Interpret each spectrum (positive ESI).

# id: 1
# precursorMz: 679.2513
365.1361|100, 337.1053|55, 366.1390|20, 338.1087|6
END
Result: Ranked ion formulas (unconfirmed): C40H39O10+ (100% of fragment height). Retention 0.1 min.

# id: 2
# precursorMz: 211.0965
105.0340|100 <C7H5O+ benzoyl>, 149.0595|85 <C9H9O2+ (*CCOC(=O)c1ccccc1)>, 150.0634|14, 95.0485|11 <C6H7O+>, 106.0364|8
77.0392|5 <C6H5+ phenyl>
END
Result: Likely 2-(2-Hydroxyethoxy)ethyl benzoate, O=C(OCCOCCO)c1ccccc1 (C11H14O4, [M+H]+). Retention 0.6 min.
Candidates for C11H14O4 [M+H]+, with the chance of each: 2-(2-Hydroxyethoxy)ethyl benzoate, O=C(OCCOCCO)c1ccccc1 (0.76); other (0.24)

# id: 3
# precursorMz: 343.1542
163.0755|100 <C10H11O2+>, 105.0330|82 <C7H5O+>, 164.0779|13, 106.0365|5
END
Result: Tentatively Di(propylene glycol) dibenzoate, CC(COCC(C)OC(=O)c1ccccc1)OC(=O)c1ccccc1 (C20H22O5, [M+H]+). Retention 0.6 min.
Candidates for C20H22O5 [M+H]+, with the chance of each: Di(propylene glycol) dibenzoate, CC(COCC(C)OC(=O)c1ccccc1)OC(=O)c1ccccc1 (0.61); 2-(2-benzoyloxypropoxy)propyl benzoate, CC(COC(=O)c1ccccc1)OCC(C)OC(=O)c1ccccc1 (0.11); 3-(3-benzoyloxypropoxy)propyl benzoate, O=C(OCCCOCCCOC(=O)c1ccccc1)c1ccccc1 (0.10); 2-(1-benzoyloxypropan-2-yloxy)propyl benzoate, CC(COC(=O)c1ccccc1)OC(C)COC(=O)c1ccccc1 (0.09); other (0.09)

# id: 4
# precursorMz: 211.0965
105.0336|100 <C7H5O+ benzoyl>, 149.0606|54 <C9H9O2+ (*CCOC(=O)c1ccccc1)>, 95.0481|17 <C6H7O+>, 106.0392|9, 84.9598|5
150.0617|4
END
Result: Likely 2-(2-Hydroxyethoxy)ethyl benzoate, O=C(OCCOCCO)c1ccccc1 (C11H14O4, [M+H]+). Retention 0.6 min.
Candidates for C11H14O4 [M+H]+, with the chance of each: 2-(2-Hydroxyethoxy)ethyl benzoate, O=C(OCCOCCO)c1ccccc1 (0.75); other (0.25)

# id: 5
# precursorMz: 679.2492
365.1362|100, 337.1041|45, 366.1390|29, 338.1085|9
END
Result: Ranked ion formulas (unconfirmed): C29H43O18+ (100% of fragment height). Retention 0.7 min.

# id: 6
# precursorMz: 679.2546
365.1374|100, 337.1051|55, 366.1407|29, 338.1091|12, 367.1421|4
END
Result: Ranked ion formulas (unconfirmed): C40H39O10+ (100% of fragment height). Retention 1.2 min.

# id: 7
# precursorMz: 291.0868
139.0388|100 <C7H7O3+>, 123.0444|60 <C7H7O2+>, 147.0436|21 <C9H7O2+>, 161.0583|14 <C10H9O2+>, 207.0717|11
259.1133|10, 179.0751|8, 215.0255|7, 260.1191|7, 137.0581|6 <C8H9O2+>
END
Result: Likely epicatechin, Oc1cc(O)c2c(c1)OC(c1ccc(O)c(O)c1)C(O)C2 (C15H14O6, [M+H]+). Class: Flavonoids. Retention 1.4 min.
Candidates for C15H14O6 [M+H]+, with the chance of each: epicatechin, Oc1cc(O)c2c(c1)OC(c1ccc(O)c(O)c1)C(O)C2 (0.80); other (0.20)

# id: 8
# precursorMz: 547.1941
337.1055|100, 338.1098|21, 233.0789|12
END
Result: Ranked ion formulas (unconfirmed): C26H31N2O11+ (100% of fragment height). Retention 1.4 min.

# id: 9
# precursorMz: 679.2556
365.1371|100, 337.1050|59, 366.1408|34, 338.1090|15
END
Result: Ranked ion formulas (unconfirmed): C33H43O15+ (100% of fragment height); C40H39O10+ (100% of fragment height); C28H43N2O17+ (100% of fragment height). Retention 1.7 min.

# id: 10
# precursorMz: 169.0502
111.0073|100 <C5H3O3+ (loss of C3H6O)>, 141.0552|35 <C7H9O3+ (loss of CO)>, 126.0307|23, 84.9609|13, 68.9968|5 <C3HO2+>
109.0283|5 <C6H5O2+ (loss of C2H4O2)>, 154.0288|5, 124.0176|5
END
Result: Tentatively 2,6-Dimethoxyquinone, COC1=CC(=O)C=C(OC)C1=O (C8H8O4, [M+H]+). Retention 1.7 min.
Candidates for C8H8O4 [M+H]+, with the chance of each: 2,6-Dimethoxyquinone, COC1=CC(=O)C=C(OC)C1=O (0.60); 2,5-Dimethoxy-1,4-benzoquinone, COC1=CC(=O)C(OC)=CC1=O (0.14); 4,5-dimethoxycyclohexa-3,5-diene-1,2-dione, COC1=CC(=O)C(=O)C=C1OC (0.05); 3,5-dimethoxycyclohexa-3,5-diene-1,2-dione, COC1=CC(=O)C(=O)C(OC)=C1 (0.04); other (0.17)

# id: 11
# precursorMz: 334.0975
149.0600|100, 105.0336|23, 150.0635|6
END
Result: Unknown. Retention 1.9 min.

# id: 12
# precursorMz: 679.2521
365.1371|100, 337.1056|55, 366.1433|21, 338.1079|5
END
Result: Ranked ion formulas (unconfirmed): C40H39O10+ (96% of fragment height). Retention 2.2 min.

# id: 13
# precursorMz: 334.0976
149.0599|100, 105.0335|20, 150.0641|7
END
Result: Not annotated. Retention 2.4 min.

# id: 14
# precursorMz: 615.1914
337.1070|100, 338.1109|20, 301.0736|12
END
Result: Ranked ion formulas (unconfirmed): C25H36NaO16+ (100% of fragment height). Retention 2.7 min.

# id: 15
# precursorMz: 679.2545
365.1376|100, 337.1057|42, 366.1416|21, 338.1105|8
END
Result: Ranked ion formulas (unconfirmed): C40H39O10+ (100% of fragment height). Retention 2.7 min.

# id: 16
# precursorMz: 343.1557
105.0334|100 <C7H5O+>, 163.0755|73 <C10H11O2+>, 164.0800|11, 106.0356|7
END
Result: Tentatively Di(propylene glycol) dibenzoate, CC(COCC(C)OC(=O)c1ccccc1)OC(=O)c1ccccc1 (C20H22O5, [M+H]+). Retention 2.8 min.
Candidates for C20H22O5 [M+H]+, with the chance of each: Di(propylene glycol) dibenzoate, CC(COCC(C)OC(=O)c1ccccc1)OC(=O)c1ccccc1 (0.61); 2-(2-benzoyloxypropoxy)propyl benzoate, CC(COC(=O)c1ccccc1)OCC(C)OC(=O)c1ccccc1 (0.11); 3-(3-benzoyloxypropoxy)propyl benzoate, O=C(OCCCOCCCOC(=O)c1ccccc1)c1ccccc1 (0.10); 2-(1-benzoyloxypropan-2-yloxy)propyl benzoate, CC(COC(=O)c1ccccc1)OC(C)COC(=O)c1ccccc1 (0.09); other (0.09)

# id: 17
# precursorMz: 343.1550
163.0761|100 <C10H11O2+>, 105.0332|83 <C7H5O+>, 164.0786|18, 181.0500|9 <C9H9O4+>, 106.0342|5
135.0819|4 <C9H11O+>
END
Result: Tentatively Di(propylene glycol) dibenzoate, CC(COCC(C)OC(=O)c1ccccc1)OC(=O)c1ccccc1 (C20H22O5, [M+H]+). Retention 2.9 min.
Candidates for C20H22O5 [M+H]+, with the chance of each: Di(propylene glycol) dibenzoate, CC(COCC(C)OC(=O)c1ccccc1)OC(=O)c1ccccc1 (0.61); 2-(2-benzoyloxypropoxy)propyl benzoate, CC(COC(=O)c1ccccc1)OCC(C)OC(=O)c1ccccc1 (0.11); 3-(3-benzoyloxypropoxy)propyl benzoate, O=C(OCCCOCCCOC(=O)c1ccccc1)c1ccccc1 (0.10); 2-(1-benzoyloxypropan-2-yloxy)propyl benzoate, CC(COC(=O)c1ccccc1)OC(C)COC(=O)c1ccccc1 (0.09); other (0.09)

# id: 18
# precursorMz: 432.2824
133.0863|100 <C6H13O3+ (*CCOCCOCCO)>, 89.0600|88 <C4H9O2+ (*CCOCCO)>, 177.1138|62 <C8H17O4+ (*CCOCCOCCOCCO)>, 231.0544|22, 249.0664|19
415.2534|17 <C18H39O10+ (loss of NH3)>, 134.0941|10, 247.0290|10, 135.0476|8
END
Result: Likely Nonaethylene glycol, OCCOCCOCCOCCOCCOCCOCCOCCOCCO (C18H38O10, [M+NH4]+). Class: Organooxygen compounds. Retention 3.0 min.
Candidates for C18H38O10 [M+NH4]+, with the chance of each: Nonaethylene glycol, OCCOCCOCCOCCOCCOCCOCCOCCOCCO (0.89); other (0.11)

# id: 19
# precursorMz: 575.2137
575.2131|100 <C27H36NaO12+ (precursor)>, 337.1070|46 <C18H18NaO5+>, 365.1401|39, 261.1132|19, 265.1403|10 <C13H22NaO4+>
572.3246|10, 181.0493|6, 366.1463|6, 167.0706|6 <C9H11O3+>, 249.1118|6
END
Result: [M+Na]+ of C27H36O12; probably Lyoniside, COc1cc(C2c3c(cc(OC)c(O)c3OC)CC(CO)C2COC2OCC(O)C(O)C2O)cc(OC)c1O or a near isomer. A better scan would help confirm this. Retention 3.3 min.
Candidates for C27H36O12 [M+Na]+, with the chance of each: Lyoniside, COc1cc(C2c3c(cc(OC)c(O)c3OC)CC(CO)C2COC2OCC(O)C(O)C2O)cc(OC)c1O (0.21); COc1cc(C2c3c(cc(OC)c(OC4OCC(O)C(O)C4O)c3OC)CC(CO)C2CO)cc(OC)c1O (0.04); other (0.75)

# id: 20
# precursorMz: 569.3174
569.3177|100 <C24H50NaO13+ (precursor)>, 249.1130|10, 267.1584|2, 323.1485|2, 250.1150|2
361.1638|1, 249.0694|1, 181.0514|1 <C9H9O4+>, 337.1081|1 <C11H22NaO10+>, 149.0603|1 <C9H9O2+>
END
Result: Likely dodecaethylene glycol, OCCOCCOCCOCCOCCOCCOCCOCCOCCOCCOCCOCCO (C24H50O13, [M+Na]+). This ion alone may not settle the call. Retention 3.3 min.

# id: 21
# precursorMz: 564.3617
133.0854|100 <C6H13O3+ (*CCOCCOCCO)>, 177.1134|54 <C8H17O4+ (*CCOCCOCCOCCO)>, 89.0604|51 <C4H9O2+ (*CCOCCO)>, 337.1078|47, 267.1584|45 <C15H23O4+>
249.1120|32 <C14H17O4+>, 321.1284|23, 547.3357|23 <C24H51O13+ (loss of NH3)>, 323.1502|17, 338.1062|16
END
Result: Likely dodecaethylene glycol, OCCOCCOCCOCCOCCOCCOCCOCCOCCOCCOCCOCCO (C24H50O13, [M+NH4]+). Class: Organooxygen compounds. Retention 3.3 min.
Candidates for C24H50O13 [M+NH4]+, with the chance of each: dodecaethylene glycol, OCCOCCOCCOCCOCCOCCOCCOCCOCCOCCOCCOCCO (0.83); other (0.17)

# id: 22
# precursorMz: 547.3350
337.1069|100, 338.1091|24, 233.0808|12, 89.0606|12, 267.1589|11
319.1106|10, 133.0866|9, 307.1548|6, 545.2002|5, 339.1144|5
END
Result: The ion is C24H51O13+. Much of the strong signal is not assigned to this ion. Retention 3.3 min.

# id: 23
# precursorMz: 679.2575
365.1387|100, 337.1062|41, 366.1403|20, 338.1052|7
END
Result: Tentative composition C38H40NaO10+. This ion alone may not settle the call. Retention 3.4 min.

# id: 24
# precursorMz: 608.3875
267.1582|100 <C15H23O4+>, 133.0877|22 <C6H13O3+>, 365.1377|18, 268.1612|13, 177.1131|9 <C8H17O4+>
89.0600|8 <C4H9O2+>, 337.1099|6, 293.1368|5 <C16H21O5+>, 291.1230|5 <C16H19O5+>, 591.3632|5 <C26H55O14+ (loss of NH3)>
END
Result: Tentatively HO-PEG13-OH, OCCOCCOCCOCCOCCOCCOCCOCCOCCOCCOCCOCCOCCO (C26H54O14, [M+NH4]+). Class: Organooxygen compounds. Retention 3.4 min.
Candidates for C26H54O14 [M+NH4]+, with the chance of each: HO-PEG13-OH, OCCOCCOCCOCCOCCOCCOCCOCCOCCOCCOCCOCCOCCO (0.69); other (0.31)

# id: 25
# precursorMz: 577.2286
577.2275|100 <C27H38NaO12+ (precursor)>, 337.1056|29 <C18H18NaO5+>, 267.1572|26, 365.1395|16, 265.1436|12
261.1102|7, 338.1145|4, 366.1432|3, 307.1554|3, 263.1284|2
END
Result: Tentatively Ssioriside, COc1cc(CC(CO)C(COC2OCC(O)C(O)C2O)Cc2cc(OC)c(O)c(OC)c2)cc(OC)c1O or a related isomer (C27H38O12, [M+Na]+). This ion alone may not settle the call. Retention 3.5 min.

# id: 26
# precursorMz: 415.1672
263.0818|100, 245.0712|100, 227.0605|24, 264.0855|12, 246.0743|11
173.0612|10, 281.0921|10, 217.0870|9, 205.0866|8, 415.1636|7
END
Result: Ranked ion formulas (unconfirmed): C22H27N2O4S+ (100% of fragment height). Retention 3.6 min.

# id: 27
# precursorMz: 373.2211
135.1181|100 <C10H15+>, 193.1599|75 <C13H21O+>, 211.1713|59 <C13H23O2+>, 109.1022|57 <C8H13+>, 175.1492|55 <C13H19+>
151.1492|37 <C11H19+>, 137.0973|25 <C9H13O+>, 133.1013|20 <C10H13+>, 119.0867|20 <C9H11+>, 149.1323|19 <C11H17+>
END
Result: Ion C19H33O7+, likely [M+H]+ of C19H32O7; structure open. Class: Fatty Acyls. Retention 3.6 min.
Candidates for C19H32O7 [M+H]+, with the chance of each: CC1=CC(=O)CC(C)(C)C1CCC(C)OC1OC(CO)C(O)C(O)C1O (0.12); other (0.88)

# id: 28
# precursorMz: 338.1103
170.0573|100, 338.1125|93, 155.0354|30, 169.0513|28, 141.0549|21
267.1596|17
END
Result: Ranked ion formulas (unconfirmed): C12H20NO10+ (86% of fragment height). Retention 3.6 min.

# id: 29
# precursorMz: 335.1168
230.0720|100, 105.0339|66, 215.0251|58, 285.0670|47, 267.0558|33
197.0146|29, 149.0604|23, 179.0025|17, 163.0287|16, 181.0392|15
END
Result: Likely metal adduct ion. Retention 3.7 min.

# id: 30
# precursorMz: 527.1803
181.0510|100 <C9H9O4+>, 185.0824|25 <C9H13O4+>, 182.0542|11, 153.0568|10 <C8H9O3+>, 325.0941|7 <C15H17O8+>
199.0627|4 <C9H11O5+>
END
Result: Tentatively COc1cc(C(=O)OCC2OC(Oc3cc(OC)c(OC)c(OC)c3)C(O)C(O)C2O)cc(OC)c1O or a related isomer (C24H30O13, [M+H]+). Retention 3.7 min.
Candidates for C24H30O13 [M+H]+, with the chance of each: COc1cc(C(=O)OCC2OC(Oc3cc(OC)c(OC)c(OC)c3)C(O)C(O)C2O)cc(OC)c1O (0.12); COc1cc(OC)c(OC2OC(COC(=O)c3cc(OC)c(O)c(OC)c3)C(O)C(O)C2O)c(OC)c1 (in silico) (0.04); other (0.84)

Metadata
Organism: Homo sapiens
Instrument: maXis
Preparation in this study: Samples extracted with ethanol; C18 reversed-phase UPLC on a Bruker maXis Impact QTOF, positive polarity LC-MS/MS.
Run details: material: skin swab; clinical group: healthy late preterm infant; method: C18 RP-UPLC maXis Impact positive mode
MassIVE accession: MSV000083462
